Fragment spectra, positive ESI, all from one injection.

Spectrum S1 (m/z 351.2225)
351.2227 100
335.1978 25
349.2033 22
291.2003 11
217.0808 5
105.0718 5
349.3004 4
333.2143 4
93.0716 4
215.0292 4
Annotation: Losses from the precursor: H2O to 333.2143, C2H4O2 to 291.2003. Small ions: 93.0716 C7H9+. No confident formula. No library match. It comes off at 330 s.

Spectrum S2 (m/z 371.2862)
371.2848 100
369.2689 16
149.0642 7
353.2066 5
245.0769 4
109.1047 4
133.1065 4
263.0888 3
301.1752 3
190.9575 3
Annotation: No confident formula. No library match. It comes off at 333 s.

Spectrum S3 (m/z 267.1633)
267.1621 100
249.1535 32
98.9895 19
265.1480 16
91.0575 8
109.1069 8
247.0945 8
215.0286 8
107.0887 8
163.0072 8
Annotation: Losses from the precursor: H2O to 249.1535. Tentative formulas, best first: C12H27O4S+, score 0.20. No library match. It comes off at 334 s.

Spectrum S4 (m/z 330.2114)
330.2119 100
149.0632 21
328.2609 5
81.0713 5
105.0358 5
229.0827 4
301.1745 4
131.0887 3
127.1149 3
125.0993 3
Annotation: Small ions: 81.0713 C6H9+. Tentative formulas, best first: C17H32NO3S+, score 0.31. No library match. It comes off at 335 s.

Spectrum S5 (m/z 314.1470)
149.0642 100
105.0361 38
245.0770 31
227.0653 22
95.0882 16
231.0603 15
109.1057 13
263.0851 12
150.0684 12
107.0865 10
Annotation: Small ions: 107.0865 C8H11+. No confident formula. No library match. It comes off at 338 s.

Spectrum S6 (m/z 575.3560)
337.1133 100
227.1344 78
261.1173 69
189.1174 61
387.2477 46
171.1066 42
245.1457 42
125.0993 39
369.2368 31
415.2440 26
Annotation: No confident formula. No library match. It comes off at 343 s.

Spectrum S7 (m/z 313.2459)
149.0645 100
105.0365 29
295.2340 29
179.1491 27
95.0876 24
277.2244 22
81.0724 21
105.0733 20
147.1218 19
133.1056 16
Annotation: Losses from the precursor: H2O to 295.2340, 2 H2O to 277.2244. Small ions: 95.0876 C7H11+. No confident formula. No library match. It comes off at 353 s.

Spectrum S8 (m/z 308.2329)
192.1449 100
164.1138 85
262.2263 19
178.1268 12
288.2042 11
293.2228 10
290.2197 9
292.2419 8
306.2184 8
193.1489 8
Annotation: Losses from the precursor: CH2O2 to 262.2263. No confident formula. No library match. It comes off at 378 s.

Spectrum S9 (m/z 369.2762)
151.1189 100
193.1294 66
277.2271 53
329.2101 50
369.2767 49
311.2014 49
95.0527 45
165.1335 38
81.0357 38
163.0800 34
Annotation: No confident formula. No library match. It comes off at 385 s.

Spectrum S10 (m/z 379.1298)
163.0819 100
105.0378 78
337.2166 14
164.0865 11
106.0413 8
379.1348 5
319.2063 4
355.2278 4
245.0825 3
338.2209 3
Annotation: Tentative formulas, best first: C19H18F3N2O3+, score 0.15. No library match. It comes off at 399 s.

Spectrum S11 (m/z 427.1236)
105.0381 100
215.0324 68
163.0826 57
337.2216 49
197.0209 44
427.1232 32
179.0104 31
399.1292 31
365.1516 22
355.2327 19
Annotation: Losses from the precursor: CO to 399.1292. No confident formula. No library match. It comes off at 403 s.

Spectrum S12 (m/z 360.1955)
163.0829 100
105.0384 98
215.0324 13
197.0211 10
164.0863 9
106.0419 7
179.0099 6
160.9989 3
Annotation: Tentative formulas, best first: C16H30N3O4S+, score 0.10. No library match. It comes off at 404 s.

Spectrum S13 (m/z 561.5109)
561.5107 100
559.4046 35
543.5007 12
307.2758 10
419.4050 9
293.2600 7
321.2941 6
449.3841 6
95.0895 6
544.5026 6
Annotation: Losses from the precursor: H2O to 543.5007. No confident formula. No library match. It comes off at 409 s.

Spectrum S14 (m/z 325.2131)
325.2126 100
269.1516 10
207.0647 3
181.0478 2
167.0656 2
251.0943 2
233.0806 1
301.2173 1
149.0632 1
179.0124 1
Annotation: Losses from the precursor: C4H8 to 269.1516. Tentative formulas, best first: C17H29N2O4+, score 0.08. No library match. It comes off at 443 s.

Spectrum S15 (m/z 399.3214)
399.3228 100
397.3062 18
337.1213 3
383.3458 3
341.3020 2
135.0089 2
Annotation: Tentative formulas, best first: C22H43N2O4+, score 0.37. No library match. It comes off at 488 s.

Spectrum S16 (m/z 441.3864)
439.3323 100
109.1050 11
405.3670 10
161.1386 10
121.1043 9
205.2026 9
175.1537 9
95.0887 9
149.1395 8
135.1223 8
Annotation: Losses from the precursor: 2 H2O to 405.3670. Small ions: 149.1395 C5H17N4O+. No confident formula. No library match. It comes off at 502 s.

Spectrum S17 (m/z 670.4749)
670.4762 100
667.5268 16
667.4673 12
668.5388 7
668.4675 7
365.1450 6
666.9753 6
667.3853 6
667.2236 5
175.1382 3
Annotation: Best ion formula, uncertain: C35H70NNaO7P+. Another ion of the same compound would help confirm this. It comes off at 523 s.

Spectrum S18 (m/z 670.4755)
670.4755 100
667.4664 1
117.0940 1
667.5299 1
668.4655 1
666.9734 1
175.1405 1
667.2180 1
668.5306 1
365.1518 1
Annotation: Best ion formula, uncertain: C35H70NNaO7P+. Another ion of the same compound would help confirm this. It comes off at 528 s.

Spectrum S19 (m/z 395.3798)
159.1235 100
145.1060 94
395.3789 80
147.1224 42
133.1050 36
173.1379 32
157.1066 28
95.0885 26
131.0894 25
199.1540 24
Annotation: No confident formula. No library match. It comes off at 556 s.

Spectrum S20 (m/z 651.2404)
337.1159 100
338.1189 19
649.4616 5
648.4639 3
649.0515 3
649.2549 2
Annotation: Best ion formula, uncertain: C34H36N4NaO8+. It comes off at 563 s.

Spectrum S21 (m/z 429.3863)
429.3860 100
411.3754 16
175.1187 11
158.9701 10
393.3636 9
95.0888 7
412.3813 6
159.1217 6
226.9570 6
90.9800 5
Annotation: Losses from the precursor: H2O to 411.3754, 2 H2O to 393.3636. No confident formula. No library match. It comes off at 564 s.

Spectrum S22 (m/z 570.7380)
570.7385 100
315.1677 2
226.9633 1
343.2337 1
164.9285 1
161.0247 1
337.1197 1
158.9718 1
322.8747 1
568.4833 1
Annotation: Reads as inorganic or metal-containing ion. A better scan would help confirm this. It comes off at 601 s.

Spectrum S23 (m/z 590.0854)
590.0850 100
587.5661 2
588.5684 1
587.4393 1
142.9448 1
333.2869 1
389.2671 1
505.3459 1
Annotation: Reads as inorganic or metal-containing ion. A better scan would help confirm this. It comes off at 613 s.

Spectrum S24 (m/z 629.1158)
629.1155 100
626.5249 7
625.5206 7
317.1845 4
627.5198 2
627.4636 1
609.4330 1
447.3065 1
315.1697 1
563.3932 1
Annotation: Reads as inorganic or metal-containing ion. A better scan would help confirm this. It comes off at 639 s.

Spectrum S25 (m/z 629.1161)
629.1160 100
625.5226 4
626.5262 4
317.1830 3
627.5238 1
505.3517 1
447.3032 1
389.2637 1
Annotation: Reads as inorganic or metal-containing ion. A better scan would help confirm this. It comes off at 641 s.

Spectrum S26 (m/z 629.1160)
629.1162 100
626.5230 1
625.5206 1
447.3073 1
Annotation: Reads as inorganic or metal-containing ion. It comes off at 644 s.

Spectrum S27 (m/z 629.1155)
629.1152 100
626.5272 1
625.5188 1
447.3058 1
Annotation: Reads as inorganic or metal-containing ion. It comes off at 646 s.

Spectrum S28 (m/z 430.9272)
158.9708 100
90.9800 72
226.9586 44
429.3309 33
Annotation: Reads as inorganic or metal-containing ion. It comes off at 672 s.

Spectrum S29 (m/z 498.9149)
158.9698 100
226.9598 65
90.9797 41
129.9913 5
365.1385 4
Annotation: Reads as inorganic or metal-containing ion. It comes off at 692 s.

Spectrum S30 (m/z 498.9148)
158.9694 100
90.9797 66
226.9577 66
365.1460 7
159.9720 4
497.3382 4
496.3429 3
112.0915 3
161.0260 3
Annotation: Reads as inorganic or metal-containing ion. It comes off at 700 s.

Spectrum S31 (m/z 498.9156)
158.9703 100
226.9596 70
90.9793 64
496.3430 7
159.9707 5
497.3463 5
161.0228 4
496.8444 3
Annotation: Reads as inorganic or metal-containing ion. It comes off at 712 s.

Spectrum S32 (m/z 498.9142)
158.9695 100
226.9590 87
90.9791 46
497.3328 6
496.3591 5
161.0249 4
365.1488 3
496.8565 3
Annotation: Reads as inorganic or metal-containing ion. It comes off at 713 s.

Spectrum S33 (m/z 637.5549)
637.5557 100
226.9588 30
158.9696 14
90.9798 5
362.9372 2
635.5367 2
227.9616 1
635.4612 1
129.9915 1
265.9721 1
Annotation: Reads as inorganic or metal-containing ion. It comes off at 714 s.

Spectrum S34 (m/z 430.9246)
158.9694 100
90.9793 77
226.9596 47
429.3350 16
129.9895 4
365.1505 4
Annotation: Reads as inorganic or metal-containing ion. It comes off at 717 s.

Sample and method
Species: Homo sapiens
Instrument: impact
Study design: Fecal metabolomics of children and adolescents with type 1 diabetes compared with healthy controls. Stool extracts were analysed by untargeted LC-MS/MS, with solvent, resuspension and no-injection blanks and standard mixes as controls.
Sample: extract: methanol-water (1:1); method: C18 reverse phase, positive ESI, Bruker Maxis Impact; material: feces; clinical group: type 1 diabetes
Project: SEED Grants - - Fecal
Accession: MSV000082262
